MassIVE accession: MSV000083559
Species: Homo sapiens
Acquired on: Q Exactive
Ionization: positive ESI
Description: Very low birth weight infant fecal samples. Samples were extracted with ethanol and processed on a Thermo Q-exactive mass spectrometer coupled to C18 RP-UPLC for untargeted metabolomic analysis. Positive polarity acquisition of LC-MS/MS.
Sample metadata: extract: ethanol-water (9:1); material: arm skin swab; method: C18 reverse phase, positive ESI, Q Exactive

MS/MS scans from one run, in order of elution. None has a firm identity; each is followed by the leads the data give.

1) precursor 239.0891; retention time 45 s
strong (>30%): 239.089 [C10H16NaO5+ precursor]
medium (5-30%): 59.050 [C3H7O+] 89.060 [C4H9O2+] 105.033 [C7H5O+] 163.075 [C10H11O2+ (loss of H5NaO3)]
weak (<5%): 133.086 [C6H13O3+] 150.055 189.043 195.123 221.079 [C10H14NaO4+ (loss of H2O)]
Call: Best ion formula, uncertain: C10H16NaO5+. This scan alone may not settle the call.

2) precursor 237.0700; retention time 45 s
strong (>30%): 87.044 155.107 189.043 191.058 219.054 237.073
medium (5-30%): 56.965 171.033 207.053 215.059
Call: Unassigned.

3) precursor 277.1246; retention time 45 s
strong (>30%): 259.115 [C10H20NaO6+ (loss of H2O)] 277.126 [C10H22NaO7+ precursor]
medium (5-30%): 95.049 [C6H7O+] 99.044 [C5H7O2+] 109.065 [C7H9O+] 195.101 219.054 225.113 235.169 260.119
Call: C10H22NaO7+; most likely C10H22O7 as [M+Na]+. No structure assigned. This scan alone may not settle the call.

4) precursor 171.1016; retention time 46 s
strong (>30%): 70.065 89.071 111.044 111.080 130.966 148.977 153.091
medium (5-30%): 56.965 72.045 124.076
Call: Mass differences fit H2O to 153.091, C2H4O2 to 111.080.

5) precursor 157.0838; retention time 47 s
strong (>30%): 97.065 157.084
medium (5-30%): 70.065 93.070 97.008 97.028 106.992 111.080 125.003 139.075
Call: Not annotated.

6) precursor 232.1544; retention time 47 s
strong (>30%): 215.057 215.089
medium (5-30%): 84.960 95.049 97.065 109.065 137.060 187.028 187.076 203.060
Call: C11H22NO4+; most likely C11H18O4 as [M+NH4]+. No structure assigned. Some main peaks are unassigned, so the spectrum may be mixed.

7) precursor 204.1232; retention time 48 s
strong (>30%): 81.070 [C6H9+] 109.065 [C7H9O+ (loss of C2H9NO3)] 127.075 [C7H11O2+ (loss of C2H7NO2)] 141.091 [C8H13O2+ (loss of CH5NO2)] 169.086 [C9H13O3+ (loss of H2O + NH3)] 187.097 [C9H15O4+ (loss of NH3)]
medium (5-30%): 99.080 [C6H11O+] 123.080 151.075 [C9H11O2+ (loss of 2 H2O + NH3)] 187.028
Call: C9H18NO4+; most likely C9H14O4 as [M+NH4]+. No structure assigned.

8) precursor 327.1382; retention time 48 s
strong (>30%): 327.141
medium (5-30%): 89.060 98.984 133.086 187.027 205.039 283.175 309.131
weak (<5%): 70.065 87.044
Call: Small ions: 89.060 C4H9O2+, 87.044 C4H7O2+, 70.065 C4H8N+. Possible markers: 89.060 (polyethylene glycol unit), 70.065 (proline immonium).

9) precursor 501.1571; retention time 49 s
strong (>30%): 137.060 [C8H9O2+] 501.158 [C20H30NaO13+ precursor]
medium (5-30%): 206.055 317.084
weak (<5%): 85.029 [C4H5O2+] 134.075 138.063 140.068 269.098 369.116 [C15H22NaO9+]
Call: Best ion formula, uncertain: C20H30NaO13+.
Chance of each structure for C20H30O13 [M+Na]+: Kelampayoside A, COc1cc(OC2OC(COC3OCC(O)(CO)C3O)C(O)C(O)C2O)cc(OC)c1OC (0.19); other (0.81)

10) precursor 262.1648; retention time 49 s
strong (>30%): 98.060 [C5H8NO+] 199.096 [C10H15O4+ (loss of C2H9NO)] 215.059 233.070
medium (5-30%): 95.049 [C6H7O+] 116.071 [C5H10NO2+] 126.055 [C6H8NO2+] 127.075 [C7H11O2+] 181.086 [C10H13O3+ (loss of C2H11NO2)] 185.048
Call: C12H24NO5+; most likely C12H23NO5 as [M+H]+. No structure assigned. This scan alone may not settle the call.

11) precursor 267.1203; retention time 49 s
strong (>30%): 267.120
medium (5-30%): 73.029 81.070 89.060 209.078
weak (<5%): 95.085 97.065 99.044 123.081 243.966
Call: Small ions: 95.085 C7H11+, 89.060 C4H9O2+, 81.070 C6H9+, 73.029 C3H5O2+. Possible markers: 89.060 (polyethylene glycol unit).

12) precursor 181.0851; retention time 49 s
strong (>30%): 95.049 [C6H7O+ (loss of C4H6O2)] 99.044 [C5H7O2+ (loss of C5H6O)] 121.065 [C8H9O+ (loss of C2H4O2)] 123.044 [C7H7O2+ (loss of C3H6O)] 135.081 [C9H11O+ (loss of CH2O2)] 137.060 [C8H9O2+ (loss of C2H4O)] 163.075 [C10H11O2+ (loss of H2O)] 181.085 [C10H13O3+ precursor]
medium (5-30%): 93.070 [C7H9+ (loss of C3H4O3)] 139.076 [C8H11O2+ (loss of C2H2O)]
Call: The ion is C10H13O3+. This scan alone may not settle the call.

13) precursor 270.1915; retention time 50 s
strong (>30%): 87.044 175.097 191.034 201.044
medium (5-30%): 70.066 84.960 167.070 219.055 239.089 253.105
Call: Best ion formula, uncertain: C11H28NO6+.

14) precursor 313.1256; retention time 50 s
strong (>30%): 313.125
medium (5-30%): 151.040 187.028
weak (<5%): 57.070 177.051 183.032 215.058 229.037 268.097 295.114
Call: Mass differences fit H2O to 295.114. Small ions: 57.070 C4H9+.

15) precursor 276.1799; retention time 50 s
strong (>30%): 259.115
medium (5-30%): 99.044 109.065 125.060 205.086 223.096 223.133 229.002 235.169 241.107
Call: Best ion formula, uncertain: C13H26NO5+. Another ion of the same compound would help confirm this. Some main peaks are unassigned, so the spectrum may be mixed.

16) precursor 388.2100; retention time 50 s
strong (>30%): 74.097 [C4H12N+] 140.068 163.076 [C10H11O2+] 213.043 215.059 231.054 329.085
medium (5-30%): 127.866 169.846 331.404
Call: Best ion formula, uncertain: C22H30NO5+. This scan alone may not settle the call.

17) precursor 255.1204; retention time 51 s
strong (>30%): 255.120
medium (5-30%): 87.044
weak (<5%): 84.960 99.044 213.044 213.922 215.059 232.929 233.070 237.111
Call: Mass differences fit H2O to 237.111. Small ions: 87.044 C4H7O2+.

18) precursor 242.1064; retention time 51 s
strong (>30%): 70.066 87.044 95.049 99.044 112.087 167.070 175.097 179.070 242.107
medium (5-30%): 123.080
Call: Small ions: 70.066 C4H8N+. Possible markers: 70.066 (proline immonium).

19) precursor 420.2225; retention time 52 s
strong (>30%): 71.086 [C5H11+] 99.044 [C5H7O2+] 123.080 147.081 [C10H11O+] 163.112 [C11H15O+] 165.091 [C10H13O2+] 193.122 [C12H17O2+] 223.133 [C13H19O3+]
medium (5-30%): 107.086 [C8H11+] 109.065 [C7H9O+]
Call: C19H34NO9+; most likely C19H30O9 as [M+NH4]+. No structure assigned. This scan alone may not settle the call.

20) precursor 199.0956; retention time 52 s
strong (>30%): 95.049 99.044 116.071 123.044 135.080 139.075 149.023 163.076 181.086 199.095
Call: Mass differences fit H2O to 181.086, 2 H2O to 163.076, C2H4O2 to 139.075, CH2O2 + H2O to 135.080.

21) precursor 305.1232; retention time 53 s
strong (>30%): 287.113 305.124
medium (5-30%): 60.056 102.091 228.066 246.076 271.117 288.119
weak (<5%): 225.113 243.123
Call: Mass differences fit H2O to 287.113. Candidate ion formulas, none certain: C14H17N4O4+ (88% of fragment height). If right, neutral C14H16N4O4, [M+H]+. Assuming C14H17N4O4+: fragments: 287.113 C14H15N4O3+, 246.076 C13H12NO4+, 243.123 C13H15N4O+, 228.066 C13H10NO3+, 102.091 C5H12NO+.

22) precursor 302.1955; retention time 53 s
strong (>30%): 102.091 [C5H12NO+] 302.196 [C15H28NO5+ precursor]
medium (5-30%): 62.061 [C2H8NO+] 81.070 [C6H9+] 103.095 123.117 [C9H15+]
weak (<5%): 84.081 128.107 137.060 189.043
Call: Tentatively CC1(C)CC(OC(=O)CCC(=O)O)CC(C)(C)N1CCO (C15H27NO5, [M+H]+).
Chance of each structure for C15H27NO5 [M+H]+: CC1(C)CC(OC(=O)CCC(=O)O)CC(C)(C)N1CCO (0.65); CC1(C)CC(O)CC(C)(C)N1CCOC(=O)CCC(=O)O (0.05); CCON1C(C)(C)CC(OC(=O)CCC(=O)O)CC1(C)C (0.04); CC(O)N1C(C)(C)CC(OC(=O)CCC(=O)O)CC1(C)C (0.03); other (0.23)

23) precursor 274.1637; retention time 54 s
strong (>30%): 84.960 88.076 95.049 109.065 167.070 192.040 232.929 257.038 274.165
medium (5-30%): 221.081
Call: Small ions: 88.076 C4H10NO+.

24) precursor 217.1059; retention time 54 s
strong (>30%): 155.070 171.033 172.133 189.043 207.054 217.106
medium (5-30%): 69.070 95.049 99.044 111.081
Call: Best ion formula, uncertain: C9H14N4NaO+. This scan alone may not settle the call.

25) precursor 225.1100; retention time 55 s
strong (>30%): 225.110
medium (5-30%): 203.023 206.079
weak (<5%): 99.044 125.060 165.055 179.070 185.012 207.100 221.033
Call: Mass differences fit H2O to 207.100, C2H6O to 179.070.

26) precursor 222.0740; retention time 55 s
strong (>30%): 204.063 222.074 [C11H12NO4+ precursor]
medium (5-30%): 73.029 [C3H5O2+] 90.977 95.049 [C6H7O+] 99.044 [C5H7O2+] 123.080 135.081 [C9H11O+ (loss of C2HNO3)] 149.024 [C8H5O3+ (loss of C3H7NO)] 165.091
Call: Best ion formula, uncertain: C11H12NO4+. This scan alone may not settle the call.

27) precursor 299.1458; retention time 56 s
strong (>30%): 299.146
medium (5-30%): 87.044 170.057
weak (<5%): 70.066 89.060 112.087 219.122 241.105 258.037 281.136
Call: Mass differences fit H2O to 281.136. Small ions: 89.060 C4H9O2+, 87.044 C4H7O2+, 70.066 C4H8N+. Possible markers: 89.060 (polyethylene glycol unit), 70.066 (proline immonium).

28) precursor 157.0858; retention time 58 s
strong (>30%): 86.060 97.065 [C6H9O+ (loss of C2H4O2)] 98.060 111.080 [C7H11O+ (loss of CH2O2)] 125.003 139.075 [C8H11O2+ (loss of H2O)]
medium (5-30%): 71.049 [C4H7O+ (loss of C4H6O2)] 93.070 [C7H9+ (loss of CH2O2 + H2O)] 106.992 157.086 [C8H13O3+ precursor]
Call: The ion is C8H13O3+. This scan alone may not settle the call.

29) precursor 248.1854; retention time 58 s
strong (>30%): 85.065 [C5H9O+] 124.087 125.060 [C7H9O2+] 137.060 153.091 [C9H13O2+ (loss of C3H13NO2)] 161.097 167.107 [C10H15O2+ (loss of C2H11NO2)] 195.102 207.063 213.112
Call: C12H26NO4+; most likely C12H22O4 as [M+NH4]+. No structure assigned.

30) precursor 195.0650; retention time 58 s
strong (>30%): 89.060 107.049 [C7H7O+ (loss of C3H4O3)] 125.060 [C7H9O2+ (loss of C3H2O2)] 135.044 [C8H7O2+ (loss of C2H4O2)] 135.080 149.060 [C9H9O2+ (loss of CH2O2)] 153.055 [C8H9O3+ (loss of C2H2O)] 165.055 [C9H9O3+ (loss of CH2O)] 177.054 [C10H9O3+ (loss of H2O)] 195.064 [C10H11O4+ precursor]
Call: The ion is C10H11O4+.
